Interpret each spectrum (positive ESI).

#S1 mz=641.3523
85.0288 7 C4H5O2+
111.0444 4
159.1018 3
267.1736 30 C19H23O+
285.1841 26 C19H25O2+
303.1953 4 C19H27O3+
425.2667 5
443.2789 5 C27H39O5+ (C6H14O7 lost)
461.2889 19 C27H41O6+ (C6H12O6 lost)
479.2997 100 C27H43O7+ (C6H10O5 lost)
ID: Ion C33H53O12+, likely [M+H]+ of C33H52O12; structure open. Likely class: Steroids and steroid derivatives. RT 488 s.

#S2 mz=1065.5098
109.0649 16 C7H9O+
269.1898 41 C19H25O+
287.2002 100 C19H27O2+
305.2105 42 C19H29O3+
413.3048 21 C27H41O3+
431.3156 43 C27H43O4+
449.3274 51
611.3769 16 C33H55O10+
625.3568 70 C33H53O11+
787.4119 24 C39H63O16+
ID: Ion C50H81O24+, likely [M+H]+ of C50H80O24; structure open. Likely class: Steroids and steroid derivatives. RT 490 s.

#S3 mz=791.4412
85.0290 8 C4H5O2+
115.0755 8 C6H11O2+
269.1895 19 C19H25O+
287.1998 55 C19H27O2+
305.2104 46 C19H29O3+
413.3036 7 C27H41O3+
431.3135 24
449.3256 50 C27H45O5+
593.3643 7
611.3779 100 C33H55O10+ (C6H12O6 lost)
ID: Ion formula probably C39H67O16+. Likely class: Steroids and steroid derivatives. RT 492 s.

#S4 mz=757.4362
69.0704 19 C5H9+
85.0288 30 C4H5O2+
115.0754 26 C6H11O2+
253.1946 37 C19H25+
271.2050 100 C19H27O+
289.2154 18 C19H29O2+
433.3295 18
451.2687 32 C25H39O7+
595.3831 76 C33H55O9+ (C6H10O5 lost)
757.4353 56 C39H65O14+ (precursor)
ID: Ion C39H65O14+, likely [M+H]+ of C39H64O14; structure open. RT 497 s.

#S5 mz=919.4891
85.0287 55 C4H5O2+
129.0543 15 C6H9O3+
167.1066 15 C10H15O2+
269.1893 20 C19H25O+
287.2001 58 C19H27O2+
305.2104 49 C19H29O3+
431.3148 40 C27H43O4+
449.3252 100 C27H45O5+
595.3832 19 C33H55O9+
611.3774 43 C33H55O10+
ID: [M+H]+ of C45H74O19; a weak lead is CC1CCC2(OC1)OC1CC3C4CC(O)C5(O)CC(OC6OC(CO)C(O)C(OC7OC(CO)C(O)C(O)C7O)C6OC6OC(C)C(O)C(O)C6O)CCC5(C)C4CCC3(C)C1C2C or something close to it. Likely class: Steroids and steroid derivatives. RT 499 s.

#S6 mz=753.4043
71.0496 35 C4H7O+
85.0287 79 C4H5O2+
129.0544 30 C6H9O3+
269.1900 19 C19H25O+
287.2001 38 C19H27O2+
305.2109 21 C19H29O3+
391.2634 24 C27H35O2+
409.2724 33 C27H37O3+
427.2831 100 C27H39O4+
445.2938 62 C27H41O5+
ID: Ion C39H61O14+, likely [M+H]+ of C39H60O14; structure open. Likely class: Steroids and steroid derivatives. RT 502 s.

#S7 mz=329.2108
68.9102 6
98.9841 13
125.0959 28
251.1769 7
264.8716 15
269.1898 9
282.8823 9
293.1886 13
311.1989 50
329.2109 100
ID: Ion C21H29O3+, likely [M+H]+ of C21H28O3; structure open. RT 504 s.

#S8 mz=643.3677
85.0286 8 C4H5O2+
269.1899 10 C19H25O+
287.1999 36 C19H27O2+
305.2101 33 C19H29O3+
427.2821 7
445.2942 46 C27H41O5+ (C6H14O7 lost)
446.2977 72
463.3035 40
481.1085 9
481.3152 100 C27H45O7+ (C6H10O5 lost)
ID: Ion C33H55O12+, likely [M+H]+ of C33H54O12; structure open. Likely class: Steroids and steroid derivatives. RT 506 s.

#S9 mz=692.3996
206.1169 4 C12H16NO2+
251.1785 5 C19H23+
269.1886 19
287.2000 48 C19H27O2+
305.2107 37 C19H29O3+
512.3356 5 C31H46NO5+ (C6H12O6 lost)
513.3204 62 C31H45O6+ (C6H13NO5 lost)
530.3469 100 C31H48NO6+ (C6H10O5 lost)
675.3721 26 C37H55O11+ (NH3 lost)
692.3948 5 C37H58NO11+ (precursor)
ID: Ion formula probably C37H58NO11+. RT 506 s.

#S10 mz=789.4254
85.0652 8 C5H9O+
269.1888 6 C19H25O+
271.2050 8 C19H27O+
295.2052 21 C21H27O+
313.2154 28 C21H29O2+
331.2257 17 C21H31O3+
349.2375 8 C21H33O4+
367.2472 100 C21H35O5+
429.2996 8 C27H41O4+
447.3064 5
ID: Ion formula probably C39H65O16+. Likely class: Steroids and steroid derivatives. RT 512 s.

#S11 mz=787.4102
96.9952 2
165.0908 21 C10H13O2+
179.1065 2
409.2716 3
427.2837 18 C27H39O4+
445.2940 100 C27H41O5+
463.3047 51 C27H43O6+
607.3470 8 C33H51O10+ (C6H12O6 lost)
625.3569 4
ID: Ion formula probably C39H63O16+. Likely class: Steroids and steroid derivatives. RT 514 s.
Structure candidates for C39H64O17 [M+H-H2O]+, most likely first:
0.17 CC(C)(O)CCC(OC1OC(CO)C(O)C(O)C1O)C(C)(O)C1CCC2(O)C3=CC(=O)C4CC(OC5OC(CO)C(O)C(O)C5O)C(O)CC4(C)C3CCC12C
0.83 not listed

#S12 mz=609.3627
85.0289 19 C4H5O2+
269.1897 13 C19H25O+
287.2003 21 C19H27O2+
305.2091 9
393.2781 12
411.2885 28 C27H39O3+ (C6H14O7 lost)
429.2992 41 C27H41O4+ (C6H12O6 lost)
431.3137 25
447.3096 100 C27H43O5+ (C6H10O5 lost)
609.3625 90 C33H53O10+ (precursor)
ID: Ion C33H53O10+, likely [M+H]+ of C33H52O10; structure open. Likely class: Steroids and steroid derivatives. RT 518 s.

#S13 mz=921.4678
85.0649 8 C5H9O+
271.2052 6 C19H27O+
295.2051 21 C21H27O+
313.2151 24 C21H29O2+
331.2259 16 C21H31O3+
349.2364 6 C21H33O4+
367.2471 100 C21H35O5+
429.3000 4 C27H41O4+
463.3035 6
481.3145 6 C27H45O7+
ID: Ion formula probably C44H73O20+. RT 519 s.

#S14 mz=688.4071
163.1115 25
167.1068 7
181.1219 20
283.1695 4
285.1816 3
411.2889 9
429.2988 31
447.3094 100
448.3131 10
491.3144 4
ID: By mass alone: 167.1068 C10H15O2+, 163.1115 C11H15O+. RT 520 s.

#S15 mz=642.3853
269.1888 11 C19H25O+
285.1859 8
287.1985 9
346.8181 8
382.0943 7
409.2722 7
427.2840 15
445.2936 100 C27H41O5+ (C6H15NO6 lost)
462.3310 19
480.3037 10
ID: Ion formula probably C33H56NO11+. This ion alone may not settle the call. RT 523 s.

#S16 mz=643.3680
123.0803 11 C8H11O+
159.1013 36 C8H15O3+
269.1891 28 C19H25O+
287.1999 100 C19H27O2+
305.2104 85 C19H29O3+
313.2147 14
321.1534 23 C14H25O8+
445.2943 34 C27H41O5+ (C6H14O7 lost)
463.3044 61 C27H43O6+ (C6H12O6 lost)
481.3155 17 C27H45O7+ (C6H10O5 lost)
ID: Ion C33H55O12+, likely [M+H]+ of C33H54O12; structure open. Likely class: Steroids and steroid derivatives. RT 543 s.

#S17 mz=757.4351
85.0287 50 C4H5O2+
115.0752 17 C6H11O2+
269.1898 38 C19H25O+
287.2000 80 C19H27O2+
305.2102 54 C19H29O3+
431.3148 39 C27H43O4+
449.3257 100 C27H45O5+
595.3814 30
611.3780 20 C33H55O10+ (C6H10O4 lost)
757.4367 26 C39H65O14+ (precursor)
ID: Ion C39H65O14+, likely [M+H]+ of C39H64O14; structure open. RT 548 s.

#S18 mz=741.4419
69.0704 17 C5H9+
85.0288 38 C4H5O2+
115.0755 26 C6H11O2+
253.1947 29 C19H25+
271.2052 100 C19H27O+
289.2158 22 C19H29O2+
433.3304 18 C27H45O4+
435.2716 18
579.3892 44 C33H55O8+ (C6H10O5 lost)
741.4410 22 C39H65O13+ (precursor)
ID: [M+H]+ of C39H64O13; a weak lead is CC1CCC2(OC1)OC1CC3C4CC(O)C5CC(OC6OC(CO)C(OC7OC(C)C(O)C(O)C7O)C(O)C6O)CCC5(C)C4CCC3(C)C1C2C or something close to it. Likely class: Steroids and steroid derivatives. RT 553 s.

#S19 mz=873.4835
73.0290 34 C3H5O2+
85.0288 27 C4H5O2+
115.0755 27 C6H11O2+
253.1945 36 C19H25+
271.2053 100 C19H27O+
289.2158 47 C19H29O2+
433.3304 82 C27H45O4+
579.3895 44 C33H55O8+
711.4301 49 C38H63O12+ (C6H10O5 lost)
873.4821 46 C44H73O17+ (precursor)
ID: Ion C44H73O17+, likely [M+H]+ of C44H72O17; structure open. Likely class: Steroids and steroid derivatives. RT 554 s.

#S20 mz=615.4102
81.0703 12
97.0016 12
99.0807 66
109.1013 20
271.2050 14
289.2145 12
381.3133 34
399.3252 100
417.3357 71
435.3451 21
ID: Ion C33H59O10+, likely [M+H]+ of C33H58O10; structure open. RT 555 s.

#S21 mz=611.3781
85.0287 16 C4H5O2+
115.0754 15 C6H11O2+
167.1062 10 C10H15O2+
269.1893 28 C19H25O+
287.2000 71 C19H27O2+
305.2105 69 C19H29O3+
413.3014 15
431.3150 66 C27H43O4+ (C6H12O6 lost)
449.3251 100 C27H45O5+ (C6H10O5 lost)
611.3779 56 C33H55O10+ (precursor)
ID: Ion C33H55O10+, likely [M+H]+ of C33H54O10; structure open. RT 563 s.

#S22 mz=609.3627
85.0289 16 C4H5O2+
181.1222 14 C11H17O2+
269.1895 21 C19H25O+
287.2000 53 C19H27O2+
305.2106 48 C19H29O3+
411.2882 23 C27H39O3+ (C6H14O7 lost)
429.2994 59 C27H41O4+ (C6H12O6 lost)
431.3157 19 C27H43O4+ (C6H10O6 lost)
447.3094 100 C27H43O5+ (C6H10O5 lost)
609.3628 52 C33H53O10+ (precursor)
ID: Ion C33H53O10+, likely [M+H]+ of C33H52O10; structure open. RT 564 s.

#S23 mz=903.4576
97.0020 6
165.0906 28 C10H13O2+
240.2241 3
427.2815 4
445.2938 100 C27H41O5+
463.2426 4 C36H31+
463.3042 39 C27H43O6+
567.5184 3
625.3578 5 C33H53O11+
677.3200 3
ID: Ion formula probably C44H71O19+. Likely class: Steroids and steroid derivatives. RT 565 s.

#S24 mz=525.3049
71.0495 4
85.0287 5 C4H5O2+
111.0441 5 C6H7O2+
251.1789 6 C19H23+
269.1891 5 C19H25O+
325.2154 44
343.2261 41 C22H31O3+ (C6H14O6 lost)
361.2365 100 C22H33O4+ (C6H12O5 lost)
379.2472 51 C22H35O5+ (C6H10O4 lost)
525.3057 16 C28H45O9+ (precursor)
ID: Ion C28H45O9+, likely [M+H]+ of C28H44O9; structure open. RT 569 s.

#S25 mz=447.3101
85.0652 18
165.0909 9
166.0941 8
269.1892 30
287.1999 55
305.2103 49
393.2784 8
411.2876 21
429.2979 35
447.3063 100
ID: Neutral losses: 3 H2O to 393.2784. By mass alone: 165.0909 C10H13O2+, 85.0652 C5H9O+. RT 573 s.

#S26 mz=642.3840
267.1732 11 C19H23O+
269.1888 37
287.1989 9
295.2054 8 C21H27O+
313.2154 25 C21H29O2+
349.2365 55 C21H33O4+
417.2970 11
427.2847 7
445.2943 100 C27H41O5+ (C6H15NO6 lost)
463.3044 25 C27H43O6+ (C6H13NO5 lost)
ID: Ion formula probably C33H56NO11+. RT 576 s.
Structure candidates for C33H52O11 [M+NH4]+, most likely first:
0.10 CC1C2C(CC3C4CC=C5CC(O)CC(O)C5(C)C4C(O)CC32C)OC12CCC(C)(COC1OC(CO)C(O)C(O)C1O)O2
0.07 CC1CCC2(OC1)OC1CC3C4=CCC5(O)CC(OC6OC(CO)C(O)C(O)C6O)C(O)CC5(C)C4(O)CCC3(C)C1C2C
0.83 not listed

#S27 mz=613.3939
81.0703 17 C6H9+
99.0807 86 C6H11O+
109.1015 22 C8H13+
127.1119 16 C8H15O+
287.1997 66 C19H27O2+
289.2148 22
397.3088 53
415.3201 100 C27H43O3+ (C6H14O7 lost)
433.3300 44 C27H45O4+ (C6H12O6 lost)
451.3406 35 C27H47O5+ (C6H10O5 lost)
ID: Ion C33H57O10+, likely [M+H]+ of C33H56O10; structure open. RT 581 s.
Structure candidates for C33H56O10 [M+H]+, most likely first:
0.13 Tenuifolioside B, CC(C)CCC(O)C(C)(O)C1CCC2(O)C3CC(=O)C4CC(OC5OC(CO)C(O)C(O)C5O)CCC4(C)C3CCC12C
0.87 not listed

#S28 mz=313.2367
81.0702 19 C6H9+
95.0858 28 C7H11+
107.0858 19 C8H11+
121.1011 44 C9H13+ (C9H20O4 lost)
135.1167 36 C10H15+ (C8H18O4 lost)
159.1167 21 C12H15+ (C6H18O4 lost)
259.2050 28 C18H27O+ (3 H2O lost)
277.2172 100
295.2047 86
295.2289 48
ID: Composition C18H33O4+; not identified further. RT 588 s.

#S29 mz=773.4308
85.0287 7 C4H5O2+
269.1904 9 C19H25O+
287.2001 30 C19H27O2+
305.2109 36 C19H29O3+
389.2676 7 C24H37O4+
411.2883 6 C27H39O3+
429.3001 12 C27H41O4+
447.3100 54 C27H43O5+
465.3201 100 C27H45O6+
611.3782 10 C33H55O10+ (C6H10O5 lost)
ID: Ion C39H65O15+, likely [M+H]+ of C39H64O15; structure open. Likely class: Steroids and steroid derivatives. RT 589 s.

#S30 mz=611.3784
99.0808 11 C6H11O+
115.0755 13 C6H11O2+
269.1892 20 C19H25O+
287.2000 49 C19H27O2+
289.2158 17 C19H29O2+
305.2106 48 C19H29O3+
413.3030 14
431.3150 39 C27H43O4+ (C6H12O6 lost)
449.3250 100 C27H45O5+ (C6H10O5 lost)
611.3779 59 C33H55O10+ (precursor)
ID: Ion C33H55O10+, likely [M+H]+ of C33H54O10; structure open. Likely class: Steroids and steroid derivatives. RT 596 s.

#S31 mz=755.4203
71.0498 14 C4H7O+
85.0287 25 C4H5O2+
147.0438 18 C9H7O2+
269.1891 24 C19H25O+
287.1999 61 C19H27O2+
305.2103 39 C19H29O3+
411.2879 10 C27H39O3+
429.2990 50 C27H41O4+
447.3099 100 C27H43O5+
609.3639 16 C33H53O10+ (C6H10O4 lost)
ID: Ion C39H63O14+, likely [M+H]+ of C39H62O14; structure open. Likely class: Steroids and steroid derivatives. RT 596 s.

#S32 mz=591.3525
69.0704 14 C5H9+
85.0288 14 C4H5O2+
97.0647 8 C6H9O+
115.0755 17 C6H11O2+
127.0387 5 C6H7O3+
145.0495 5 C6H9O4+
167.1064 7 C10H15O2+
285.1845 37 C19H25O2+
429.2992 100 C27H41O4+ (C6H10O5 lost)
591.3517 19 C33H51O9+ (precursor)
ID: Ion C33H51O9+, likely [M+H]+ of C33H50O9; structure open. Likely class: Steroids and steroid derivatives. RT 599 s.

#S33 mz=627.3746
85.0652 25 C5H9O+
287.1997 78 C19H27O2+
288.2034 45
305.2102 43 C19H29O3+
331.2261 44 C21H31O3+
349.2347 23
429.2992 56 C27H41O4+ (C6H14O7 lost)
430.3031 100
447.3102 77 C27H43O5+ (C6H12O6 lost)
465.3201 79 C27H45O6+ (C6H10O5 lost)
ID: Ion formula probably C33H55O11+. This ion alone may not settle the call. RT 607 s.

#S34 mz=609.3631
85.0288 15 C4H5O2+
145.0493 5 C6H9O4+
269.1892 23 C19H25O+
287.2000 37 C19H27O2+
305.2102 8 C19H29O3+
411.2879 15 C27H39O3+ (C6H14O7 lost)
429.2990 80 C27H41O4+ (C6H12O6 lost)
431.3148 10 C27H43O4+ (C6H10O6 lost)
447.3093 100 C27H43O5+ (C6H10O5 lost)
609.3641 49 C33H53O10+ (precursor)
ID: Ion C33H53O10+, likely [M+H]+ of C33H52O10; structure open. Likely class: Steroids and steroid derivatives. RT 607 s.

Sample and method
Organism or sample type: Solanum
Mass spectrometer: Q Exactive Plus
Preparation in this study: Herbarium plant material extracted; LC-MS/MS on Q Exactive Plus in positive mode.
Material: herbarium plant specimen
Method: positive mode, Q Exactive Plus
Dataset: RFA Herbarium Solanum samples 2018
